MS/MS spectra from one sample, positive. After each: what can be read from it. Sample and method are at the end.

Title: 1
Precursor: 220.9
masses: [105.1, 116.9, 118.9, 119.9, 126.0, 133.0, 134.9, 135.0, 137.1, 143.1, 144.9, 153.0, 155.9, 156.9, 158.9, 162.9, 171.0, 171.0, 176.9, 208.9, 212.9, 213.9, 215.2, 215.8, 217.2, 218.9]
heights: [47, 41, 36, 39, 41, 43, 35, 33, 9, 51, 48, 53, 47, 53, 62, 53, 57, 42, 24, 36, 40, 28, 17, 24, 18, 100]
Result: Reads as inorganic or metal-containing ion. Confidence 0.65. RT = 13.3 min

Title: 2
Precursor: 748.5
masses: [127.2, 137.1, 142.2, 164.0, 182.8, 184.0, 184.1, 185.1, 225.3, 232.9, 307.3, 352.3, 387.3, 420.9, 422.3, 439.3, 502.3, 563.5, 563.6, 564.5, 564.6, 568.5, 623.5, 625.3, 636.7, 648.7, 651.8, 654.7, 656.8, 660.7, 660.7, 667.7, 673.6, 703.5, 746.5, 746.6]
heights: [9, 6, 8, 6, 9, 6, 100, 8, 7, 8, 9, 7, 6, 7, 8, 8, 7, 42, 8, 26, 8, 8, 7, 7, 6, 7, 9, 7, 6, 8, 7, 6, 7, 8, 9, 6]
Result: Best ion formula, uncertain: C40H79NO9P+. A better scan would help confirm this. Confidence 0.77. RT = 13.4 min

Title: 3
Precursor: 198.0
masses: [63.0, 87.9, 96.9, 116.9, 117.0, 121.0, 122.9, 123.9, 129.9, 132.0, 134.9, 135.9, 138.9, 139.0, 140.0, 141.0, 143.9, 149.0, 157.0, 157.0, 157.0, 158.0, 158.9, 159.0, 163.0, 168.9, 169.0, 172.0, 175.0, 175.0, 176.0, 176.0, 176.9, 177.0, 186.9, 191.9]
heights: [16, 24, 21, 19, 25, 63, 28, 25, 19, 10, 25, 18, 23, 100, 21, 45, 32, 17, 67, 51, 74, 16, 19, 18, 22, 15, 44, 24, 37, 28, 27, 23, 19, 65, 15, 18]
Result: Reads as inorganic or metal-containing ion. Confidence 0.65. RT = 13.5 min

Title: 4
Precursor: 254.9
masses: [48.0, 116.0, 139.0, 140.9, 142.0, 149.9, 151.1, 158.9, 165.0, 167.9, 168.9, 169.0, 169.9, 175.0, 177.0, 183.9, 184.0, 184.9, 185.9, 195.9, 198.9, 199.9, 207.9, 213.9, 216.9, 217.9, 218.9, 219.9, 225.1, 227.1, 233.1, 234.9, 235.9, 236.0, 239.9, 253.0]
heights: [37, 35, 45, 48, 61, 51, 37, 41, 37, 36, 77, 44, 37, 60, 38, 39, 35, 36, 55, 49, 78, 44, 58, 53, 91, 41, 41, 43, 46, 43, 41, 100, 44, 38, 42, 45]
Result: Reads as inorganic or metal-containing ion. Confidence 0.65. RT = 13.5 min

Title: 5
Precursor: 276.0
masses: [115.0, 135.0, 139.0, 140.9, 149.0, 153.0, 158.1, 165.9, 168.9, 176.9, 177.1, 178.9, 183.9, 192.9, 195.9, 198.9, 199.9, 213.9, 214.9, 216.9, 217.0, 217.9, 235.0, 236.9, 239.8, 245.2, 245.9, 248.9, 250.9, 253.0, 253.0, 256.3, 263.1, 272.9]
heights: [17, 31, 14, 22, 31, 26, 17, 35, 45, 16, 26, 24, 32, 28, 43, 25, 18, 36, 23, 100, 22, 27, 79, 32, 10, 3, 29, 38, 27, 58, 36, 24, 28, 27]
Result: Reads as inorganic or metal-containing ion. Confidence 0.65. RT = 13.5 min

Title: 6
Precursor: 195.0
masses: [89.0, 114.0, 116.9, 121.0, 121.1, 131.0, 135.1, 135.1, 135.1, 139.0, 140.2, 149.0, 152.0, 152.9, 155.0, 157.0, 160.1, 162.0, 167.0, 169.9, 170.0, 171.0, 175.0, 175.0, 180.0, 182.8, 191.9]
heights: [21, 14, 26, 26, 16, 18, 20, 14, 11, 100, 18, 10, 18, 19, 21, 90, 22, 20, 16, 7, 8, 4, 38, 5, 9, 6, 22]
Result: Reads as inorganic or metal-containing ion. Confidence 0.65. RT = 13.7 min

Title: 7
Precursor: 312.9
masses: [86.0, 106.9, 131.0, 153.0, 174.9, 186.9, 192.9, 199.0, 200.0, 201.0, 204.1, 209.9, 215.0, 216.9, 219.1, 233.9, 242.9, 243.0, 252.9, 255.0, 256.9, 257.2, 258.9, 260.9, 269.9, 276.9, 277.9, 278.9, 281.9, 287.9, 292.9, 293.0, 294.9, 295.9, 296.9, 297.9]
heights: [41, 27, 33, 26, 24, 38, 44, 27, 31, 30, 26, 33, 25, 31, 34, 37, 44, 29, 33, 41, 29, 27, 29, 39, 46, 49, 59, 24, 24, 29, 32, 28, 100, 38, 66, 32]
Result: Reads as inorganic or metal-containing ion. Confidence 0.65. RT = 13.8 min

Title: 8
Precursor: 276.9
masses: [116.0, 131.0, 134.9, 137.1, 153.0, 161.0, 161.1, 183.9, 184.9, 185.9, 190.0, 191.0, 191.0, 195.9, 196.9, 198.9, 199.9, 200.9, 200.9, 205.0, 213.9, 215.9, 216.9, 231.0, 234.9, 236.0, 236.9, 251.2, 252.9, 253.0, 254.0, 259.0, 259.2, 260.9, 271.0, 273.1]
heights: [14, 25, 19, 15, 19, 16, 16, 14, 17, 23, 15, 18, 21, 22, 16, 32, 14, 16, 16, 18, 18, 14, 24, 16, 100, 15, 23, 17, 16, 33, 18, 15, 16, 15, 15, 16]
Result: Reads as inorganic or metal-containing ion. Confidence 0.65. RT = 13.8 min

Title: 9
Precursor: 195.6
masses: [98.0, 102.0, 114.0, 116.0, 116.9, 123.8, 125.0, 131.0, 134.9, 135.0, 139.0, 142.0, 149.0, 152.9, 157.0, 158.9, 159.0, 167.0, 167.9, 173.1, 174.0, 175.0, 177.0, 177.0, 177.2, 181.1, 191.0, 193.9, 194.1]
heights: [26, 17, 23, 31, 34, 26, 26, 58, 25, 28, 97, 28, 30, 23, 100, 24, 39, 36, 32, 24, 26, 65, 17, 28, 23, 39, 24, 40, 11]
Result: Reads as inorganic or metal-containing ion. Confidence 0.65. RT = 13.8 min

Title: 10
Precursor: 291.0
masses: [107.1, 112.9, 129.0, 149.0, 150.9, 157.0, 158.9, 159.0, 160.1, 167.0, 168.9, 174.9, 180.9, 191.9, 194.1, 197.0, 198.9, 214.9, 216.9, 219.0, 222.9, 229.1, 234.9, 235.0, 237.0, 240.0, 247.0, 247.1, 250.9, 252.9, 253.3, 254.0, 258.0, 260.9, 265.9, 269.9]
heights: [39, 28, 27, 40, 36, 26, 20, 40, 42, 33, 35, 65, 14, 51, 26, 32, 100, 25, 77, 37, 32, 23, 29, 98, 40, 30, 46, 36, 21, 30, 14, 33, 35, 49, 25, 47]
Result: Reads as inorganic or metal-containing ion. Confidence 0.65. RT = 13.8 min

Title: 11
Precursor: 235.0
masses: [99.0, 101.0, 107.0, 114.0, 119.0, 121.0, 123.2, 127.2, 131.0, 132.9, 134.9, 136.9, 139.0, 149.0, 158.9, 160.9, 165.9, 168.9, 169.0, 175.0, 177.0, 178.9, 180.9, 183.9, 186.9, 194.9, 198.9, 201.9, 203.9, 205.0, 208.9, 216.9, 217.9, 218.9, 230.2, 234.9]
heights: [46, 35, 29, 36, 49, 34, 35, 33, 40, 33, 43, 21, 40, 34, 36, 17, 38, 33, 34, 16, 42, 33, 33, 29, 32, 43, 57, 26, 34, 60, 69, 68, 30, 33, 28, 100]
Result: Reads as inorganic or metal-containing ion. Confidence 0.65. RT = 13.8 min

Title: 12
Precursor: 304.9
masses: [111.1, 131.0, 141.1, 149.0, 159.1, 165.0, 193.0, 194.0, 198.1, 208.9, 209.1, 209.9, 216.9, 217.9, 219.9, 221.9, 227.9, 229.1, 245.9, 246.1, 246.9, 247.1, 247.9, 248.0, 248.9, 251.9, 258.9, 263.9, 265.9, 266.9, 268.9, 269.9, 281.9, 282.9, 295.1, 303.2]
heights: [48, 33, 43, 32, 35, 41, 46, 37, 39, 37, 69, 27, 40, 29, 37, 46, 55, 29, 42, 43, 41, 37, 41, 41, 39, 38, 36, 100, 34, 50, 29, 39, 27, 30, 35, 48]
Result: Reads as inorganic or metal-containing ion. Confidence 0.65. RT = 13.8 min

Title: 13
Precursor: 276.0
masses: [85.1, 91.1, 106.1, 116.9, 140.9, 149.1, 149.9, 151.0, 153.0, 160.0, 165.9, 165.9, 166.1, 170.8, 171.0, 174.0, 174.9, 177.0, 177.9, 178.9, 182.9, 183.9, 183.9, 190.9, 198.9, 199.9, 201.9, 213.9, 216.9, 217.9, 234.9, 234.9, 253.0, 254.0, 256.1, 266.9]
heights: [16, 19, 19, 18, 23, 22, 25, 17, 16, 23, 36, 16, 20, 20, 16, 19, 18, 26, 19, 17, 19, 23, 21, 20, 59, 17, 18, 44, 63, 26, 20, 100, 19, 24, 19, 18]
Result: Reads as inorganic or metal-containing ion. Confidence 0.65. RT = 13.9 min

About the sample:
Source given for the study: Bryozoan and Tunicates
MS platform: maXis
Study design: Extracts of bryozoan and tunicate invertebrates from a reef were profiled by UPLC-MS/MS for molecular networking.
Preparation in this study: Invertebrate extracts analysed by UPLC-MS/MS on a maXis instrument.
Run details: material: invertebrate extract (bryozoan or tunicate); method: UPLC-MS/MS, maXis
Dataset: Moorea Reef Invertebrate Interactions UPLC MS/MS
